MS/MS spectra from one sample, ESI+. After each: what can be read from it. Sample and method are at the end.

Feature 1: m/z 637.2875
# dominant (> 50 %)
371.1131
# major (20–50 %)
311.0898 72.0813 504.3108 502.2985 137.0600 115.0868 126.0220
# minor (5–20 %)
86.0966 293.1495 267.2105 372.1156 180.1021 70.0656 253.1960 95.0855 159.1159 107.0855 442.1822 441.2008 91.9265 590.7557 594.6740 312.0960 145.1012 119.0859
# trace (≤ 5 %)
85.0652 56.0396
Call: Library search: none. Formula: undetermined. Small ions: 145.1012 C11H13+, 119.0859 C9H11+, 115.0868 C5H11N2O+, 107.0855 C8H11+, 95.0855 C7H11+, 86.0966 C5H12N+, 72.0813 C4H10N+, 70.0656 C4H8N+. Commonly read as 86.0966 (leucine or isoleucine immonium), though other structures fit. Elutes at 3.5 min.

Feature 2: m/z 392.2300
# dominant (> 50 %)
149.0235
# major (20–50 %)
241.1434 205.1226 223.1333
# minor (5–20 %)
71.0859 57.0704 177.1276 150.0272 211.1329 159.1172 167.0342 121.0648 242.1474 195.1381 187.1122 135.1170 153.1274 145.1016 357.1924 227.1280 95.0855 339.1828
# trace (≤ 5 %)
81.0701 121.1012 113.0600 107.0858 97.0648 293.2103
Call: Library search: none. Formula: undetermined. Small ions: 159.1172 C12H15+, 145.1016 C11H13+, 135.1170 C10H15+, 95.0855 C7H11+, 71.0859 C5H11+, 57.0704 C4H9+. Elutes at 3.3 min.

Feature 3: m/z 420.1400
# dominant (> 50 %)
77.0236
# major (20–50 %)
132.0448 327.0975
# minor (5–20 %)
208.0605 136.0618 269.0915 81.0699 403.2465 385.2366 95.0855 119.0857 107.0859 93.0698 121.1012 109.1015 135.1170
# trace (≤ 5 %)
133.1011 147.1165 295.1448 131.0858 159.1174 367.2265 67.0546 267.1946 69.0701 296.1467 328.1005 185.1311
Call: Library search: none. Candidate ion formulas, none certain: C19H22N3O8+ 0.13. Small ions: 135.1170 C10H15+, 121.1012 C9H13+, 119.0857 C9H11+, 109.1015 C8H13+, 107.0859 C8H11+, 95.0855 C7H11+, 93.0698 C7H9+, 81.0699 C6H9+, 77.0236 C2H5O3+. Elutes at 3.5 min.

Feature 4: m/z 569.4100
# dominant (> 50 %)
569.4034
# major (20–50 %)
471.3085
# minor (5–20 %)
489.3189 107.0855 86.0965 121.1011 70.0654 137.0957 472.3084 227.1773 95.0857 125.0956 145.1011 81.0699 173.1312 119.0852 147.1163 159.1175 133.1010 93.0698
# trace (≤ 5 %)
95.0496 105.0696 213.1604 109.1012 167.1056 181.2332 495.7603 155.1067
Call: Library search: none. Formula: undetermined. Small ions: 159.1175 C12H15+, 145.1011 C11H13+, 133.1010 C10H13+, 121.1011 C9H13+, 109.1012 C8H13+, 107.0855 C8H11+, 95.0857 C7H11+, 93.0698 C7H9+, 86.0965 C5H12N+, 81.0699 C6H9+, 70.0654 C4H8N+. Commonly read as 86.0965 (leucine or isoleucine immonium), 70.0654 (proline immonium), though other structures fit. Elutes at 3.3 min.

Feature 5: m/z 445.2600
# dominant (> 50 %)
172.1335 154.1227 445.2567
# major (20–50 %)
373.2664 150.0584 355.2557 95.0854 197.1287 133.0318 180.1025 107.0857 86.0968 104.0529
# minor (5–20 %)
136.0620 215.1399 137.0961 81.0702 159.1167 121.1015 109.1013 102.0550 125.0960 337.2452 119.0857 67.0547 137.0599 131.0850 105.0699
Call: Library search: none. Formula: undetermined. Small ions: 159.1167 C12H15+, 121.1015 C9H13+, 119.0857 C9H11+, 109.1013 C8H13+, 107.0857 C8H11+, 105.0699 C8H9+, 102.0550 C4H8NO2+, 95.0854 C7H11+, 86.0968 C5H12N+, 81.0702 C6H9+, 67.0547 C5H7+. Commonly read as 86.0968 (leucine or isoleucine immonium), though other structures fit. Elutes at 3.4 min.

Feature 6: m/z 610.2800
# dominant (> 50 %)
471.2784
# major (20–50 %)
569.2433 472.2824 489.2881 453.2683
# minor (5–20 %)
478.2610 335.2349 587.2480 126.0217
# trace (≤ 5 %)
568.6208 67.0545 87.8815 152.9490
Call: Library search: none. Candidate ion formulas, none certain: C37H40NO7+ 0.30. Elutes at 4.4 min.

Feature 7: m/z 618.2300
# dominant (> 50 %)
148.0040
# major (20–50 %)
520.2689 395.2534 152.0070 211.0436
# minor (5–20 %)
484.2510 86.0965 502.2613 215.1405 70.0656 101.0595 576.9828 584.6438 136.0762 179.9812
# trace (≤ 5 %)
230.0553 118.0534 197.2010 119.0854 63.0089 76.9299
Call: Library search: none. Formula: undetermined. Small ions: 86.0965 C5H12N+, 70.0656 C4H8N+. Elutes at 4.0 min.

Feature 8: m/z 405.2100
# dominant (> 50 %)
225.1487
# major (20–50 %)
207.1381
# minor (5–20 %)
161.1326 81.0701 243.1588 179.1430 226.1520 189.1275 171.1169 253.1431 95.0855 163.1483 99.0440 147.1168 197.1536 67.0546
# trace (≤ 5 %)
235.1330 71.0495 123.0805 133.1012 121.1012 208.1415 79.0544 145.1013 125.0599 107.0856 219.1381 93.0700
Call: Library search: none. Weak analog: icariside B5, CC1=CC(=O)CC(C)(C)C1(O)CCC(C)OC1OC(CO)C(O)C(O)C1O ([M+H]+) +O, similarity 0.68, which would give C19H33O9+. Candidate ion formulas, none certain: C23H33O4S+ 0.20. Neutral losses: C6H10O5 to 243.1588, C6H12O6 to 225.1487. Small ions: 171.1169 C13H15+, 163.1483 C12H19+, 161.1326 C12H17+, 147.1168 C11H15+, 95.0855 C7H11+, 81.0701 C6H9+, 67.0546 C5H7+. Elutes at 3.1 min.

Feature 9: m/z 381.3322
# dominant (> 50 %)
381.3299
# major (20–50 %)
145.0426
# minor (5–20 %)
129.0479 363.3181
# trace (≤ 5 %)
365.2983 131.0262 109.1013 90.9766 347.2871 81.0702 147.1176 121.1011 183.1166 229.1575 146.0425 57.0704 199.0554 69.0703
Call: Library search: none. Formula: undetermined. Small ions: 147.1176 C11H15+, 121.1011 C9H13+, 109.1013 C8H13+, 81.0702 C6H9+. Elutes at 5.2 min.

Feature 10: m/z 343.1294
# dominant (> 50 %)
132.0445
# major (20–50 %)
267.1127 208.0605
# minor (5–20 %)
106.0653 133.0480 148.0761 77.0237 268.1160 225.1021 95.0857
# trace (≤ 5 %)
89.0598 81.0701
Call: Tentative composition C18H19N2O5+. Elutes at 3.4 min.
Peaks: 77.0237: C2H5O3+; 95.0857: C7H11+; 106.0653: C7H8N+; 132.0445: C8H6NO+; 148.0761: C9H10NO+ (loss of C9H9NO4); 208.0605: C10H10NO4+ (loss of C8H9NO); 225.1021: C14H13N2O+ (loss of C4H6O4); 267.1127: C16H15N2O2+ (loss of C2H4O3)

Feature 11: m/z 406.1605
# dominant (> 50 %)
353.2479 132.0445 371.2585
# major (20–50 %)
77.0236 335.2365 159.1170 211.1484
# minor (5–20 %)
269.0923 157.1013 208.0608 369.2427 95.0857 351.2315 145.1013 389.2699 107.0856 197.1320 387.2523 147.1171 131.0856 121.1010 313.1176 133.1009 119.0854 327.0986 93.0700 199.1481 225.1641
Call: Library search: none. Formula: undetermined. Small ions: 159.1170 C12H15+, 157.1013 C12H13+, 147.1171 C11H15+, 145.1013 C11H13+, 133.1009 C10H13+, 131.0856 C10H11+, 121.1010 C9H13+, 119.0854 C9H11+, 107.0856 C8H11+, 95.0857 C7H11+, 93.0700 C7H9+, 77.0236 C2H5O3+. Elutes at 3.4 min.

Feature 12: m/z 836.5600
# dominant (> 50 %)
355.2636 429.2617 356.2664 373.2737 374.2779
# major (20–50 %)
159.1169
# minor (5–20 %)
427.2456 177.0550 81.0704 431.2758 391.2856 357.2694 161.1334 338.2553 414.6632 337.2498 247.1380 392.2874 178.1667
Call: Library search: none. Formula: undetermined. Small ions: 161.1334 C12H17+, 159.1169 C12H15+, 81.0704 C6H9+. Elutes at 3.9 min.

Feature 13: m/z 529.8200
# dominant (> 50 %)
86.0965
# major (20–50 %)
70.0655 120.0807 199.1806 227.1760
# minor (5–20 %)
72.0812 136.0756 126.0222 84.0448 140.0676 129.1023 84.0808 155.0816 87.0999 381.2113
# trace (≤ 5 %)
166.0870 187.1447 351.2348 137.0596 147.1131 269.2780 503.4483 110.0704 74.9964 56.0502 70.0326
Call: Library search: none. Formula: undetermined. Small ions: 120.0807 C8H10N+, 86.0965 C5H12N+, 84.0808 C5H10N+, 84.0448 C4H6NO+, 72.0812 C4H10N+, 70.0655 C4H8N+. Commonly read as 120.0807 (phenylalanine immonium), 86.0965 (leucine or isoleucine immonium), 70.0655 (proline immonium), though other structures fit. Elutes at 2.7 min.

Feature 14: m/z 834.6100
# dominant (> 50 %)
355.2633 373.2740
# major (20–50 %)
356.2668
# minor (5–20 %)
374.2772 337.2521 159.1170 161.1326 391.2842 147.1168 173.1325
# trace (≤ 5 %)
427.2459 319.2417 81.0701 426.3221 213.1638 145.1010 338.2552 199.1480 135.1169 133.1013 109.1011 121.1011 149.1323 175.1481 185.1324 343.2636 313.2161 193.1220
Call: Tentative composition C48H84NO10+. Elutes at 3.9 min.
Peaks: 81.0701: C6H9+; 147.1168: C11H15+; 159.1170: C12H15+; 161.1326: C12H17+; 173.1325: C13H17+; 319.2417: C24H31+; 337.2521: C24H33O+; 355.2633: C24H35O2+; 373.2740: C24H37O3+; 391.2842: C24H39O4+; 426.3221: C24H44NO5+

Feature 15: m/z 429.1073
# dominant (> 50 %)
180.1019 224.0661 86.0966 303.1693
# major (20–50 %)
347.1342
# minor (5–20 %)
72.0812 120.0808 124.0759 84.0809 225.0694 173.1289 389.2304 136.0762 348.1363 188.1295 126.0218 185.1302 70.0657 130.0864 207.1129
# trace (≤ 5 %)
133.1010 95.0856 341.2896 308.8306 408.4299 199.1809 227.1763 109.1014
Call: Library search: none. Formula: undetermined. Small ions: 120.0808 C8H10N+, 86.0966 C5H12N+, 84.0809 C5H10N+, 72.0812 C4H10N+, 70.0657 C4H8N+. Commonly read as 120.0808 (phenylalanine immonium), 86.0966 (leucine or isoleucine immonium), though other structures fit. Elutes at 2.7 min.

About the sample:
Source: Mus musculus
Acquired on: Q Exactive
Preparation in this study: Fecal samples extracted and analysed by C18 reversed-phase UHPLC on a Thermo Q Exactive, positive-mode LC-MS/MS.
Strain: C57BL/6N
Treatment: control (no sleep disruption)
Method: C18 RP UHPLC, Q Exactive, positive mode
Material: feces
Medium: high-fat diet
Time: day 4 of sleep disruption
Latitude and longitude as deposited: 42.06 N, 87.67 W
Title: ONR MouseStudy
Accession: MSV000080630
